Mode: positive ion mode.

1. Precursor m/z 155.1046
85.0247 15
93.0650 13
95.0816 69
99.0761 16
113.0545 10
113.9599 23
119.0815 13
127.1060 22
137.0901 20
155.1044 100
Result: Ion formula probably C7H16NaO2+. A better scan would help confirm this. RT 3.2 min.

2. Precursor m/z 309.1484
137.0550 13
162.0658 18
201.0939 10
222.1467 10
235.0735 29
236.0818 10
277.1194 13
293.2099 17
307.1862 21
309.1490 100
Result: Precursor loses CH4O to 277.1194. Ion formula probably C20H21O3+. A better scan would help confirm this. RT 3.3 min.

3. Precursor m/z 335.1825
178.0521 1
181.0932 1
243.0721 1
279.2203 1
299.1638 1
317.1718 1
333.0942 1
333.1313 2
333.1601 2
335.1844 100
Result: Precursor loses H2O to 317.1718. Ion formula probably C17H28NaO5+. Another ion of the same compound would help confirm this. RT 3.3 min.

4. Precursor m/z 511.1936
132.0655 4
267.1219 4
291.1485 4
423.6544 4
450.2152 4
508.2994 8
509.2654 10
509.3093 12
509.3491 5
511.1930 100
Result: No confident match or formula. RT 3.3 min.

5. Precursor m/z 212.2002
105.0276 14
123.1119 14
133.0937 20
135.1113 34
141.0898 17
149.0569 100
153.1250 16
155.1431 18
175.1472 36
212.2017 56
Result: Precursor loses C3H9N to 153.1250. RT 3.3 min.

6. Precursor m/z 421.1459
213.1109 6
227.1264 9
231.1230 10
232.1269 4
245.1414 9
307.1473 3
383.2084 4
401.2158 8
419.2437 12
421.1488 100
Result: The ion is C19H26NaO9+. Another ion of the same compound would help confirm this. RT 3.3 min.

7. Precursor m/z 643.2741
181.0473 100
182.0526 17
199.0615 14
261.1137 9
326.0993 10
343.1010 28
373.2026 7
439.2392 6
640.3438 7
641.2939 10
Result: Likely formula C34H42O12 ([M+H]+, ion C34H43O12+). Class: Tannins. A better scan would help confirm this. Confidence 0.90. RT 3.3 min.
Chance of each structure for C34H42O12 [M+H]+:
- COc1cc(C(=O)OCC2OC(OC(CCCCc3ccc(O)cc3)CCc3ccc(O)cc3)C(O)C(O)C2O)cc(OC)c1O (in silico), p=0.11
- none of these, p=0.89

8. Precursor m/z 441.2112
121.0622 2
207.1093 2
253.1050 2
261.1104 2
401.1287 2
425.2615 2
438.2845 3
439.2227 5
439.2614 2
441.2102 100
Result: Ion formula probably C20H34NaO9+. A better scan would help confirm this. RT 3.3 min.

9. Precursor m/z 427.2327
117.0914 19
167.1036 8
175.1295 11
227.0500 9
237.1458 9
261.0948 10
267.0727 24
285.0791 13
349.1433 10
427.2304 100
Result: The ion is C20H36NaO8+. Another ion of the same compound would help confirm this. RT 3.4 min.

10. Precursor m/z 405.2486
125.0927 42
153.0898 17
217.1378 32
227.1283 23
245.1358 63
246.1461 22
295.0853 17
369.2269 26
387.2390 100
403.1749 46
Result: Precursor loses H2O to 387.2390, 2 H2O to 369.2269. Ion formula probably C20H37O8+. RT 3.4 min.

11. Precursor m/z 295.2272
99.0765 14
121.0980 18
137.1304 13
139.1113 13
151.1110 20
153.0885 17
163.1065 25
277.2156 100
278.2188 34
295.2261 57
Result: Precursor loses H2O to 277.2156. Fragment formulas: 277.2156 C18H29O2+, 151.1110 C10H15O+. The ion is C18H31O3+. RT 3.4 min.

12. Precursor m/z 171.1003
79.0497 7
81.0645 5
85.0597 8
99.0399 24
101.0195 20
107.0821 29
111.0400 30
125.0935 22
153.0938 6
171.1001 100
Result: Precursor loses CH2O2 to 125.0935. The ion is C9H15O3+. A better scan would help confirm this. RT 3.4 min.

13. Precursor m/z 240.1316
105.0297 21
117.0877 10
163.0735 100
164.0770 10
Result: Candidate ion formulas, none certain: C11H18N3O3+, score 0.09. RT 3.4 min.

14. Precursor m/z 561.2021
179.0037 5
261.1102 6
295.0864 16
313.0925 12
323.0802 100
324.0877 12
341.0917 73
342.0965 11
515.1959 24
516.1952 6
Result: Precursor loses CH2O2 to 515.1959. Ion formula probably C29H29F4N2O5+. A better scan would help confirm this. Confidence 0.71. RT 3.4 min.

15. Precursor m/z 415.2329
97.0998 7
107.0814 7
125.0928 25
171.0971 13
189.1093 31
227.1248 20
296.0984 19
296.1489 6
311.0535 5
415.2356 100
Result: The ion is C21H35O8+. Another ion of the same compound would help confirm this. RT 3.4 min.

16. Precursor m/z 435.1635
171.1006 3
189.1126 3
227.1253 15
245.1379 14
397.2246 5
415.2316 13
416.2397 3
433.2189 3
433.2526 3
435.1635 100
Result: Ion formula probably C20H28NaO9+. A better scan would help confirm this. Confidence 0.73. RT 3.5 min.

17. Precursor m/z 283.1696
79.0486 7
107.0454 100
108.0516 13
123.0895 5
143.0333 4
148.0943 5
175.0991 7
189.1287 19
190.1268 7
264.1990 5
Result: Ion formula probably C19H23O2+. A better scan would help confirm this. Some main peaks are unassigned, so the spectrum may be mixed. RT 3.5 min.

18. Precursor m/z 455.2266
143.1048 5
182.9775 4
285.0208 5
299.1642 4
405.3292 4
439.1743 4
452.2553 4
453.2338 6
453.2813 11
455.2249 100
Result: Ion formula probably C21H36NaO9+. Another ion of the same compound would help confirm this. RT 3.5 min.

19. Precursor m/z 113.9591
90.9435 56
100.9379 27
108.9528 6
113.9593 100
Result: Likely inorganic or metal-containing ion. A better scan would help confirm this. Confidence 0.75. RT 3.5 min.

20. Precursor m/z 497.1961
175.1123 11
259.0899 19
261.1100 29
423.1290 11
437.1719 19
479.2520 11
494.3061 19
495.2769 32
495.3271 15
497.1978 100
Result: Precursor loses C2H4O2 to 437.1719. Ion formula probably C22H34NaO11+. A better scan would help confirm this. RT 3.5 min.

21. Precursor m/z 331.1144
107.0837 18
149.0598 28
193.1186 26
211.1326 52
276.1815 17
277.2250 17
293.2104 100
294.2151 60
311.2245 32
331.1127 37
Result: Ion formula probably C16H20NaO6+. A better scan would help confirm this. Some main peaks are unassigned, so the spectrum may be mixed. RT 3.5 min.

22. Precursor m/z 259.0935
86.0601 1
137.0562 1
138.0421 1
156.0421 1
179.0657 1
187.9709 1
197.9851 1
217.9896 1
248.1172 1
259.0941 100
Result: Ion formula probably C13H16NaO4+. A better scan would help confirm this. RT 3.5 min.

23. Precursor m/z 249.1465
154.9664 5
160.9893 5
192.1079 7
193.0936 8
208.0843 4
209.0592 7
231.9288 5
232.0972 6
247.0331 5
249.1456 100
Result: The ion is C13H22NaO3+. Another ion of the same compound would help confirm this. RT 3.5 min.

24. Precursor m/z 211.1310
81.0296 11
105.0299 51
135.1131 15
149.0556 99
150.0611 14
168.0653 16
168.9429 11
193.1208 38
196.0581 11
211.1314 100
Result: Precursor loses H2O to 193.1208. The ion is C12H19O3+. A better scan would help confirm this. Some main peaks are unassigned, so the spectrum may be mixed. RT 3.6 min.

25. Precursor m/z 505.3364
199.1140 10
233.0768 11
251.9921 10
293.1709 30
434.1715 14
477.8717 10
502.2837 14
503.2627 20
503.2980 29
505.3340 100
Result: Ion formula probably C24H50NaO9+. Another ion of the same compound would help confirm this. RT 3.6 min.

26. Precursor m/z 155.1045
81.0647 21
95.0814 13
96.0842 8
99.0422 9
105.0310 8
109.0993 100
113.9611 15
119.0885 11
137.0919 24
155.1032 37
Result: Precursor loses CH2O2 to 109.0993. Candidate ion formulas, none certain: C7H16NaO2+, score 0.08. RT 3.6 min.

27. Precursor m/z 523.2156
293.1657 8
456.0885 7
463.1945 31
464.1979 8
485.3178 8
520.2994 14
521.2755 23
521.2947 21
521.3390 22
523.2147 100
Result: Precursor loses C2H4O2 to 463.1945. Ion formula probably C24H36NaO11+. A better scan would help confirm this. RT 3.6 min.

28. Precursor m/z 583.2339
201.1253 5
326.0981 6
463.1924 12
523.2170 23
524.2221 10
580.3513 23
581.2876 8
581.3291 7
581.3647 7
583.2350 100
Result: Ion formula probably C26H40NaO13+. A better scan would help confirm this. RT 3.6 min.

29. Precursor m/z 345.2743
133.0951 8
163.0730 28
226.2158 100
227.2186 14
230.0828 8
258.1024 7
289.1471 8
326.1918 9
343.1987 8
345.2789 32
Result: Ion formula probably C18H37N2O4+. A better scan would help confirm this. Confidence 0.73. RT 3.6 min.
Chance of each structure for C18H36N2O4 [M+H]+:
- CCCCCCCCCCCC(=O)NCCN(CCO)CC(=O)O, p=0.30
- none of these, p=0.70

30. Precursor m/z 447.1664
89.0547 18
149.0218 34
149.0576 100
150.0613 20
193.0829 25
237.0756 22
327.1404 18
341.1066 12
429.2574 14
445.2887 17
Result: Likely formula C23H26O9 ([M+H]+, ion C23H27O9+). Class: Benzene and substituted derivatives. A better scan would help confirm this. Confidence 0.75. RT 3.7 min.
Chance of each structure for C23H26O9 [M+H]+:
- O=C(OCCOCCOC(=O)c1ccccc1C(=O)OCCOCCO)c1ccccc1 (in silico), p=0.12
- none of these, p=0.88

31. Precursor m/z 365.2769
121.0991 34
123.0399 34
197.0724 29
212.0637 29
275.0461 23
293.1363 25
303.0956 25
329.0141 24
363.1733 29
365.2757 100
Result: Ion formula probably C19H38N2NaO3+. A better scan would help confirm this. RT 3.7 min.

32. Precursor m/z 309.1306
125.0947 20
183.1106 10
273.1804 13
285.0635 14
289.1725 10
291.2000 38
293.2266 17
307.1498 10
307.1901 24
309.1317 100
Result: Ion formula probably C14H22NaO6+. The call may need more than this one scan. RT 3.7 min.

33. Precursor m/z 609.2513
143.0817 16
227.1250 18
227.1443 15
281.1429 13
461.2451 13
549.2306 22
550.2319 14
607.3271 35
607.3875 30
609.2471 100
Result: Precursor loses C2H4O2 to 549.2306. Assigned ions: 461.2451 C24H38NaO7+, 227.1443 C16H19O+. Ion formula probably C28H42NaO13+. Confidence 0.57. RT 3.7 min.

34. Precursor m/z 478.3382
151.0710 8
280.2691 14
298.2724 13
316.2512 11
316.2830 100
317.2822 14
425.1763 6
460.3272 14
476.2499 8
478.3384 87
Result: Precursor loses H2O to 460.3272, C6H10O5 to 316.2830, C6H12O6 to 298.2724. Assigned ions: 460.3272 C24H46NO7+, 317.2822 C22H37O+, 316.2830 C18H38NO3+. Tentatively the lipid HexCer 18:0;O2 (C24H47NO8, [M+H]+). Confidence 0.58. RT 3.8 min.

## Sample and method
Sample origin: Homo sapiens
MS platform: maXis
Study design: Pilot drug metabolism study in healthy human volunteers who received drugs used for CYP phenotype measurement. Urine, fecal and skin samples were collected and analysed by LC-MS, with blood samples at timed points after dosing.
Material: skin
Clinical group: healthy
Project: DrugMetabolism
